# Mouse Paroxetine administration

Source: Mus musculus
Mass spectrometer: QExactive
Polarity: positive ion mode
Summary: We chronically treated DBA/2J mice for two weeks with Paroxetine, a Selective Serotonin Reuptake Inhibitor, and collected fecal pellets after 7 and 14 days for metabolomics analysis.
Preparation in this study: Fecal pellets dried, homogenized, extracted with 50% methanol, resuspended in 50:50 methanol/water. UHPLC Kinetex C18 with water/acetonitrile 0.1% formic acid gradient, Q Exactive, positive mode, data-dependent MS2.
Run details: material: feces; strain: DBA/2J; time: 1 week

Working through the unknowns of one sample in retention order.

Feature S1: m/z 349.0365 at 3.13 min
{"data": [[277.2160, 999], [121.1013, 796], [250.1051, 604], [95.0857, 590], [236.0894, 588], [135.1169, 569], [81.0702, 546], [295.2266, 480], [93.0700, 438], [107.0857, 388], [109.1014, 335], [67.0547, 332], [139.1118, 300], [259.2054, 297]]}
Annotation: Best ion formula, uncertain: C12H14KN4O4S+. This ion alone may not settle the call. (p = 0.87).
Peaks: m/z 67.0547 C5H7+; m/z 81.0702 C6H9+; m/z 93.0700 C7H9+; m/z 95.0857 C7H11+; m/z 107.0857 C8H11+; m/z 109.1014 C8H13+; m/z 121.1013 C9H13+; m/z 236.0894 C10H12N4O3+•; m/z 250.1051 C11H14N4O3+•

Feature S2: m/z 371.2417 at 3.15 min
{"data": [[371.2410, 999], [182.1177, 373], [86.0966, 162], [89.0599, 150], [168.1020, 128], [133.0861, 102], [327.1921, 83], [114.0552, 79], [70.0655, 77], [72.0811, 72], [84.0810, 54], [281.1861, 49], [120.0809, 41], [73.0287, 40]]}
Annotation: By mass alone: 114.0552 C5H8NO2+, 89.0599 C4H9O2+, 86.0966 C5H12N+, 84.0810 C5H10N+, 73.0287 C3H5O2+, 72.0811 C4H10N+, 70.0655 C4H8N+. Commonly read as 89.0599 (polyethylene glycol unit), 86.0966 (leucine or isoleucine immonium), 70.0655 (proline immonium), though other structures fit.

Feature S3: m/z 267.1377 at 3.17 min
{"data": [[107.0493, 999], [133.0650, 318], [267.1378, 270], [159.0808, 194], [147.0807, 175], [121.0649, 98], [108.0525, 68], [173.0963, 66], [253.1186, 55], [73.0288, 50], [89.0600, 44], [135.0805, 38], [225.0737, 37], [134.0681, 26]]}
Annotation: Likely formula C18H18O2 ([M+H]+, ion C18H19O2+). (p = 0.78).
Structure candidates for C18H18O2 [M+H]+, most likely first: 4b,5,6,10b,11,12-hexahydrochrysene-2,8-diol, Oc1ccc2c(c1)CCC1c3ccc(O)cc3CCC21 0.08; Oc1ccc2c(c1)CCC1(C2)Cc2ccc(O)cc2C1 0.05; Oc1ccc2c(c1)CC1(CC2)Cc2ccc(O)cc2C1 0.04; none of these 0.83
Peaks: m/z 73.0288 C3H5O2+; m/z 107.0493 C7H7O+; m/z 121.0649 C8H9O+; m/z 133.0650 C9H9O+; m/z 147.0807 C10H11O+; m/z 159.0808 C11H11O+; m/z 173.0963 C12H13O+ loss of C6H6O; m/z 267.1378 precursor

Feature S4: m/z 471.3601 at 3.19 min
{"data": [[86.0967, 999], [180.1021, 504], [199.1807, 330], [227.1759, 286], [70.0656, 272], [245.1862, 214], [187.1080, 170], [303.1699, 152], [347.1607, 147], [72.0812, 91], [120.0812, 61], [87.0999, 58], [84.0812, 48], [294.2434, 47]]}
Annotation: By mass alone: 86.0967 C5H12N+, 72.0812 C4H10N+, 70.0656 C4H8N+. Commonly read as 86.0967 (leucine or isoleucine immonium), 70.0656 (proline immonium), though other structures fit. Ranked ion formulas (unconfirmed): C26H51N2O3S+, score 0.13.

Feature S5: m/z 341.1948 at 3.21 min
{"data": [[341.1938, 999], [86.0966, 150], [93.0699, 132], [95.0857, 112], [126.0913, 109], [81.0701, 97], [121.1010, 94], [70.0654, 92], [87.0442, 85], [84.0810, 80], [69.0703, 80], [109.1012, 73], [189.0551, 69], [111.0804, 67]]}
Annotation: By mass alone: 121.1010 C9H13+, 109.1012 C8H13+, 95.0857 C7H11+, 93.0699 C7H9+, 87.0442 C4H7O2+, 86.0966 C5H12N+, 84.0810 C5H10N+, 81.0701 C6H9+, 70.0654 C4H8N+, 69.0703 C5H9+. Commonly read as 86.0966 (leucine or isoleucine immonium), 84.0810 (lysine or pipecolate immonium), 70.0654 (proline immonium), though other structures fit.

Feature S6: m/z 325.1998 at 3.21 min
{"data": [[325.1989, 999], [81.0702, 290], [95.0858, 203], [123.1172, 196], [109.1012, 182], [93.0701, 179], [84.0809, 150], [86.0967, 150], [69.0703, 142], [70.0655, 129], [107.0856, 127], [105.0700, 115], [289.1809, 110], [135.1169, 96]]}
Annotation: By mass alone: 135.1169 C10H15+, 123.1172 C9H15+, 109.1012 C8H13+, 107.0856 C8H11+, 105.0700 C8H9+, 95.0858 C7H11+, 93.0701 C7H9+, 86.0967 C5H12N+, 84.0809 C5H10N+, 81.0702 C6H9+, 70.0655 C4H8N+, 69.0703 C5H9+. Commonly read as 86.0967 (leucine or isoleucine immonium), 84.0809 (lysine or pipecolate immonium), 70.0655 (proline immonium), though other structures fit.

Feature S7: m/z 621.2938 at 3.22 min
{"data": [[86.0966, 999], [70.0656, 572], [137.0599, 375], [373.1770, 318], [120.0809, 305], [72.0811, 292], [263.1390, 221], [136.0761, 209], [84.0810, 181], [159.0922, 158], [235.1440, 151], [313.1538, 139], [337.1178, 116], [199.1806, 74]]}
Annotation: By mass alone: 136.0761 C8H10NO+, 86.0966 C5H12N+, 84.0810 C5H10N+, 72.0811 C4H10N+, 70.0656 C4H8N+. Commonly read as 136.0761 (tyrosine immonium), 86.0966 (leucine or isoleucine immonium), 84.0810 (lysine or pipecolate immonium), though other structures fit. Ranked ion formulas (unconfirmed): C36H40F3N2O4+, score 0.43.

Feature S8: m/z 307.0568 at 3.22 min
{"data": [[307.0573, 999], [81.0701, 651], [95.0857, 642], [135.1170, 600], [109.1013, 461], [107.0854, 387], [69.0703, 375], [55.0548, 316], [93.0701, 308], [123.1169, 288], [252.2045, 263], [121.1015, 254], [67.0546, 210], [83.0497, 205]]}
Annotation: By mass alone: 123.1169 C9H15+, 121.1015 C9H13+, 109.1013 C8H13+, 107.0854 C8H11+, 95.0857 C7H11+, 93.0701 C7H9+, 83.0497 C5H7O+, 81.0701 C6H9+, 69.0703 C5H9+, 67.0546 C5H7+, 55.0548 C4H7+. Ranked ion formulas (unconfirmed): C14H15N2O2S2+, score 0.28.

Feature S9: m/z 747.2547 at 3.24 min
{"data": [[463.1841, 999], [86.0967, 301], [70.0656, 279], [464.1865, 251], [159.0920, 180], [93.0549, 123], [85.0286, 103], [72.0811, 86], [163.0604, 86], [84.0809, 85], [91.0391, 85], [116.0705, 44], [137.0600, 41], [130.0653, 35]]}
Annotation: By mass alone: 159.0920 C10H11N2+, 93.0549 C3H9O3+, 91.0391 C3H7O3+, 86.0967 C5H12N+, 85.0286 C4H5O2+, 84.0809 C5H10N+, 72.0811 C4H10N+, 70.0656 C4H8N+. Commonly read as 159.0920 (tryptophan immonium), 86.0967 (leucine or isoleucine immonium), 70.0656 (proline immonium), though other structures fit.

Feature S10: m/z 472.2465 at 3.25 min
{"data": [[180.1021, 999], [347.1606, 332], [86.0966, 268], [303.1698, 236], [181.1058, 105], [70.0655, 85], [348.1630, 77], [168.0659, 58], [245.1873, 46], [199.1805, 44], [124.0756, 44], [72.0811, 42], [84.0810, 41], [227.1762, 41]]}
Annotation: Best ion formula, uncertain: C25H34N3O6+. The call may need more than this one scan. (p = 0.65).
Structure candidates for C25H33N3O6 [M+H]+, most likely first: O=C(C=Cc1ccc(O)c(O)c1)NCCCCNCCCNC(=O)CCc1ccc(O)c(O)c1 0.12; NCCCCN(CCCNC(=O)CCc1ccc(O)c(O)c1)C(=O)C=Cc1ccc(O)c(O)c1 (in silico) 0.03; none of these 0.85
Peaks: m/z 70.0655 C4H8N+; m/z 72.0811 C4H10N+; m/z 84.0810 C5H10N+; m/z 86.0966 C5H12N+; m/z 124.0756 C7H10NO+; m/z 168.0659 C8H10NO3+; m/z 180.1021 C10H14NO2+; m/z 199.1805 C11H23N2O+; m/z 227.1762 C12H23N2O2+; m/z 245.1873 C12H25N2O3+; m/z 303.1698 C17H23N2O3+; m/z 347.1606 C18H23N2O5+

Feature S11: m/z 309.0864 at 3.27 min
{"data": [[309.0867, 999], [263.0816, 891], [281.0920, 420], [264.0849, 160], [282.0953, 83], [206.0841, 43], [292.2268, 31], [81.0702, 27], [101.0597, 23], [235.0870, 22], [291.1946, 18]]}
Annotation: Likely Flazin, O=C(O)c1cc2c([nH]c3ccccc32)c(-c2ccc(CO)o2)n1 (C17H12N2O4, [M+H]+). (p = 0.79).
Structure candidates for C17H12N2O4 [M+H]+, most likely first: Flazin, O=C(O)c1cc2c([nH]c3ccccc32)c(-c2ccc(CO)o2)n1 0.79; none of these 0.21
Peaks: m/z 263.0816 C16H11N2O2+ loss of CH2O2; m/z 281.0920 C16H13N2O3+ loss of CO; m/z 309.0867 precursor

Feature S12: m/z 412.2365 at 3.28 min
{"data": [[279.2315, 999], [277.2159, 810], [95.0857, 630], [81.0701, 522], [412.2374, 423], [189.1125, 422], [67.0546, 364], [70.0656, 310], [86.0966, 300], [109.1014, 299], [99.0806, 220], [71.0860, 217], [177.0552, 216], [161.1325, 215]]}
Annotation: Composition C18H38NO7S+; not identified further. (p = 0.90).
Peaks: m/z 67.0546 C5H7+; m/z 71.0860 C5H11+; m/z 81.0701 C6H9+; m/z 95.0857 C7H11+; m/z 99.0806 C6H11O+; m/z 109.1014 C8H13+; m/z 161.1325 C12H17+; m/z 177.0552 C10H9O3+; m/z 189.1125 C9H17O4+; m/z 412.2374 precursor

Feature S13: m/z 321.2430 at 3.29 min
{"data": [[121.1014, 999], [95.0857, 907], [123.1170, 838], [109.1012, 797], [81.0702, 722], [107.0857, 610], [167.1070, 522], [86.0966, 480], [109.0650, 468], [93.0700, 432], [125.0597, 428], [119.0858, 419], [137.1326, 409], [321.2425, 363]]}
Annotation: By mass alone: 137.1326 C10H17+, 123.1170 C9H15+, 121.1014 C9H13+, 119.0858 C9H11+, 109.1012 C8H13+, 107.0857 C8H11+, 95.0857 C7H11+, 93.0700 C7H9+, 86.0966 C5H12N+, 81.0702 C6H9+. Commonly read as 86.0966 (leucine or isoleucine immonium), though other structures fit.

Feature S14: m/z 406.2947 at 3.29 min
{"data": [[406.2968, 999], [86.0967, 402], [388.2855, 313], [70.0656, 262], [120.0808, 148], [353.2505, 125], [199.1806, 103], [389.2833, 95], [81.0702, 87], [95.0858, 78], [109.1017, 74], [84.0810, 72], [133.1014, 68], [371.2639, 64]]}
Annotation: Composition C24H40NO4+; not identified further. This scan alone may not settle the call. (p = 0.94).
Peaks: m/z 70.0656 C4H8N+; m/z 81.0702 C6H9+; m/z 84.0810 C5H10N+; m/z 86.0967 C5H12N+; m/z 95.0858 C7H11+; m/z 109.1017 C8H13+; m/z 133.1014 C10H13+; m/z 388.2855 C24H38NO3+ loss of H2O; m/z 406.2968 precursor

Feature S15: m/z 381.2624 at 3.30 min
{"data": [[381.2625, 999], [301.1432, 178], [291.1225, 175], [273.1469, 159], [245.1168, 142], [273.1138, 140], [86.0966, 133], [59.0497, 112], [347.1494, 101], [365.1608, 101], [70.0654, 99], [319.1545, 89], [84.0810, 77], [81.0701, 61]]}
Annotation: By mass alone: 86.0966 C5H12N+, 84.0810 C5H10N+, 81.0701 C6H9+, 70.0654 C4H8N+, 59.0497 C3H7O+. Commonly read as 86.0966 (leucine or isoleucine immonium), 84.0810 (lysine or pipecolate immonium), 70.0654 (proline immonium), though other structures fit.

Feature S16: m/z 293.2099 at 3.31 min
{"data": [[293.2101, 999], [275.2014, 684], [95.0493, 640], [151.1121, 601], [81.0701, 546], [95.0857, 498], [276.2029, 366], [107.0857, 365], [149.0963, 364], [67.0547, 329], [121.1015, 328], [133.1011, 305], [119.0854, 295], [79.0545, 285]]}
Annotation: By mass alone: 133.1011 C10H13+, 121.1015 C9H13+, 119.0854 C9H11+, 107.0857 C8H11+, 95.0857 C7H11+, 81.0701 C6H9+, 79.0545 C6H7+, 67.0547 C5H7+.

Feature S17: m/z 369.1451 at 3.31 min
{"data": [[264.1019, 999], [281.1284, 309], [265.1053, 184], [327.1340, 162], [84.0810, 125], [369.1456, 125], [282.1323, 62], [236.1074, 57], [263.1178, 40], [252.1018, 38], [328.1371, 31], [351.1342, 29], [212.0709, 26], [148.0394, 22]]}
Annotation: Likely formula C20H20N2O5 ([M+H]+, ion C20H21N2O5+). (p = 0.74).
Structure candidates for C20H20N2O5 [M+H]+, most likely first: CC(=O)NC(CCCCN1C(=O)c2cccc3cccc(c23)C1=O)C(=O)O (in silico) 0.15; none of these 0.85
Peaks: m/z 84.0810 C5H10N+; m/z 236.1074 C16H14NO+; m/z 263.1178 C17H15N2O+; m/z 264.1019 C17H14NO2+; m/z 281.1284 C17H17N2O2+ loss of C3H4O3; m/z 327.1340 C18H19N2O4+ loss of C2H2O; m/z 369.1456 precursor

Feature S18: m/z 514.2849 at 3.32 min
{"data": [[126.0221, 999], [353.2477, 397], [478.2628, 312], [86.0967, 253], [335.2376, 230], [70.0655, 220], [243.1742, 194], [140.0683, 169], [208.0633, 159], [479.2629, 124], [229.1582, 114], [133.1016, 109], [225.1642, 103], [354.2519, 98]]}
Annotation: Likely formula C26H43NO7S ([M+H]+, ion C26H44NO7S+). Class: Steroids and steroid derivatives. (p = 0.89).
Structure candidates for C26H43NO7S [M+H]+, most likely first: CC(CCC(=O)NCCS(=O)(=O)O)C1CCC2C3C(=O)C(O)C4CC(O)CCC4(C)C3CCC12C (in silico) 0.06; 7-oxo-taurodeoxycholate, CC(CCC(=O)NCCS(=O)(=O)O)C1CCC2C3C(=O)CC4CC(O)CCC4(C)C3CC(O)C12C 0.06; none of these 0.88
Peaks: m/z 70.0655 C4H8N+; m/z 86.0967 C5H12N+; m/z 126.0221 C2H8NO3S+; m/z 133.1016 C10H13+; m/z 208.0633 C7H14NO4S+; m/z 225.1642 C17H21+; m/z 229.1582 C16H21O+; m/z 243.1742 C17H23O+; m/z 335.2376 C24H31O+; m/z 353.2477 C24H33O2+; m/z 478.2628 C26H40NO5S+ loss of 2 H2O

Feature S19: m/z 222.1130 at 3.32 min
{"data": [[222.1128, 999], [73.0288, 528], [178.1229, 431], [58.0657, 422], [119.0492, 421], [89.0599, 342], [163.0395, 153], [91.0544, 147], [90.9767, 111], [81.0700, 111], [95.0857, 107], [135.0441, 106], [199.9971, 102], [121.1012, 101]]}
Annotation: Best ion formula, uncertain: C12H16NO3+. (p = 0.61).
Peaks: m/z 58.0657 C3H8N+; m/z 73.0288 C3H5O2+; m/z 81.0700 C6H9+; m/z 91.0544 C7H7+; m/z 95.0857 C7H11+; m/z 119.0492 C8H7O+; m/z 121.1012 C9H13+; m/z 135.0441 C8H7O2+ loss of C4H9NO; m/z 163.0395 C9H7O3+ loss of C3H9N; m/z 178.1229 C11H16NO+ loss of CO2; m/z 222.1128 precursor

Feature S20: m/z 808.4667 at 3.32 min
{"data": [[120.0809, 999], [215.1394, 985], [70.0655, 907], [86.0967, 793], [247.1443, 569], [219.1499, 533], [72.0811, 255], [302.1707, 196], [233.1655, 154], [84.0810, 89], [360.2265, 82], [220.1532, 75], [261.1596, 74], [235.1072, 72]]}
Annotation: Best ion formula, uncertain: C42H62N7O9+. (p = 0.59).
Peaks: m/z 70.0655 C4H8N+; m/z 72.0811 C4H10N+; m/z 84.0810 C5H10N+; m/z 86.0967 C5H12N+; m/z 215.1394 C10H19N2O3+; m/z 219.1499 C13H19N2O+; m/z 233.1655 C14H21N2O+; m/z 235.1072 C12H15N2O3+; m/z 247.1443 C14H19N2O2+; m/z 261.1596 C15H21N2O2+; m/z 302.1707 C13H24N3O5+

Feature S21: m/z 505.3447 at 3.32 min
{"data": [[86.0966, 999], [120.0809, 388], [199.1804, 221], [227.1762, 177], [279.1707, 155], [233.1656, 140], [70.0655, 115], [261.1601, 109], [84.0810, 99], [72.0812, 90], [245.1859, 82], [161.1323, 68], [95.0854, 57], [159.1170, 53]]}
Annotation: By mass alone: 161.1323 C12H17+, 159.1170 C12H15+, 95.0854 C7H11+, 86.0966 C5H12N+, 84.0810 C5H10N+, 72.0812 C4H10N+, 70.0655 C4H8N+. Commonly read as 86.0966 (leucine or isoleucine immonium), though other structures fit. Ranked ion formulas (unconfirmed): C29H49N2O3S+, score 0.08.

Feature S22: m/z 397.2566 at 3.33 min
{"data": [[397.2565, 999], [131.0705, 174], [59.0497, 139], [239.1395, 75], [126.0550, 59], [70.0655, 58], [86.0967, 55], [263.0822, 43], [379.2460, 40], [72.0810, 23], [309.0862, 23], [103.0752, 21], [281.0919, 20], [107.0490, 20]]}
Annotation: Precursor loses H2O to 379.2460. By mass alone: 86.0967 C5H12N+, 72.0810 C4H10N+, 70.0655 C4H8N+, 59.0497 C3H7O+. Commonly read as 86.0967 (leucine or isoleucine immonium), 70.0655 (proline immonium), though other structures fit.

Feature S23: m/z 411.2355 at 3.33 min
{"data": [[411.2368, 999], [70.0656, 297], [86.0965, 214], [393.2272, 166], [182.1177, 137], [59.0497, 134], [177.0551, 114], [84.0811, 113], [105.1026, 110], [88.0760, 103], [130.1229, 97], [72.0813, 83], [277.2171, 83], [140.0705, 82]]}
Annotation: Precursor loses H2O to 393.2272. By mass alone: 105.1026 C4H13N2O+, 88.0760 C4H10NO+, 86.0965 C5H12N+, 84.0811 C5H10N+, 72.0813 C4H10N+, 70.0656 C4H8N+, 59.0497 C3H7O+. Commonly read as 86.0965 (leucine or isoleucine immonium), 84.0811 (lysine or pipecolate immonium), 70.0656 (proline immonium), though other structures fit. Ranked ion formulas (unconfirmed): C18H31N6O5+, score 0.12.

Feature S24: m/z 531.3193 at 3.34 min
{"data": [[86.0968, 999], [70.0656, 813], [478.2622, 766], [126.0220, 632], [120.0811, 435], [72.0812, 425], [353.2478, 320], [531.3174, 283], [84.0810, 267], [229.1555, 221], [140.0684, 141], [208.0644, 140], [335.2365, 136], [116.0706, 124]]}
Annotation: By mass alone: 116.0706 C5H10NO2+, 86.0968 C5H12N+, 84.0810 C5H10N+, 72.0812 C4H10N+, 70.0656 C4H8N+. Commonly read as 86.0968 (leucine or isoleucine immonium), 84.0810 (lysine or pipecolate immonium), 70.0656 (proline immonium), though other structures fit.

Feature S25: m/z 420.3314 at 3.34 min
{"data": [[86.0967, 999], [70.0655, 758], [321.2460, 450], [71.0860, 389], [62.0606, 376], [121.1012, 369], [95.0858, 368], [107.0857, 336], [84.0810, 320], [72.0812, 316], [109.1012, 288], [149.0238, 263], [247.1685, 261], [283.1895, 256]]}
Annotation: Best ion formula, uncertain: C22H46NO6+. The call may need more than this one scan. (p = 0.62).
Peaks: m/z 71.0860 C5H11+; m/z 95.0858 C7H11+; m/z 107.0857 C8H11+; m/z 109.1012 C8H13+; m/z 121.1012 C9H13+

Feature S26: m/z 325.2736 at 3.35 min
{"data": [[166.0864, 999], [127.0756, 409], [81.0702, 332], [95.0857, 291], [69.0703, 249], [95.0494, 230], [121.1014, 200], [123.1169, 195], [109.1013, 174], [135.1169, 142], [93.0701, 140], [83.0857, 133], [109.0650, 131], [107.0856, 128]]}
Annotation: By mass alone: 135.1169 C10H15+, 123.1169 C9H15+, 121.1014 C9H13+, 109.1013 C8H13+, 107.0856 C8H11+, 95.0857 C7H11+, 93.0701 C7H9+, 83.0857 C6H11+, 81.0702 C6H9+, 69.0703 C5H9+.

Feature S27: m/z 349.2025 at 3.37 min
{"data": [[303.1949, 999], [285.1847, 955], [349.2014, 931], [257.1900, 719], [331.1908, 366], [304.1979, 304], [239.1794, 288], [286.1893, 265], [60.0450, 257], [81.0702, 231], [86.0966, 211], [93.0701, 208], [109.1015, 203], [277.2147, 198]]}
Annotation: Precursor loses H2O to 331.1908. By mass alone: 109.1015 C8H13+, 93.0701 C7H9+, 86.0966 C5H12N+, 81.0702 C6H9+, 60.0450 C2H6NO+. Commonly read as 86.0966 (leucine or isoleucine immonium), though other structures fit.

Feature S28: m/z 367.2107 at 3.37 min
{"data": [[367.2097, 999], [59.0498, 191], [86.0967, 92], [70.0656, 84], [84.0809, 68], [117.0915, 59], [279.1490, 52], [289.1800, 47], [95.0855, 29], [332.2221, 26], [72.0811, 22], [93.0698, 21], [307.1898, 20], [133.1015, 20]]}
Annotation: Precursor loses C2H4O2 to 307.1898. By mass alone: 133.1015 C10H13+, 117.0915 C6H13O2+, 95.0855 C7H11+, 93.0698 C7H9+, 86.0967 C5H12N+, 84.0809 C5H10N+, 72.0811 C4H10N+, 70.0656 C4H8N+, 59.0498 C3H7O+. Commonly read as 86.0967 (leucine or isoleucine immonium), 84.0809 (lysine or pipecolate immonium), 70.0656 (proline immonium), though other structures fit.

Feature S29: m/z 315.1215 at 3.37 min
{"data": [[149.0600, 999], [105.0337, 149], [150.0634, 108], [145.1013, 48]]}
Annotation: Tentatively Diethylene glycol dibenzoate, O=C(OCCOCCOC(=O)c1ccccc1)c1ccccc1 (C18H18O5, [M+H]+). (p = 0.52).
Structure candidates for C18H18O5 [M+H]+, most likely first: Diethylene glycol dibenzoate, O=C(OCCOCCOC(=O)c1ccccc1)c1ccccc1 0.52; none of these 0.48
Peaks: m/z 105.0337 C7H5O+; m/z 145.1013 C11H13+; m/z 149.0600 C9H9O2+
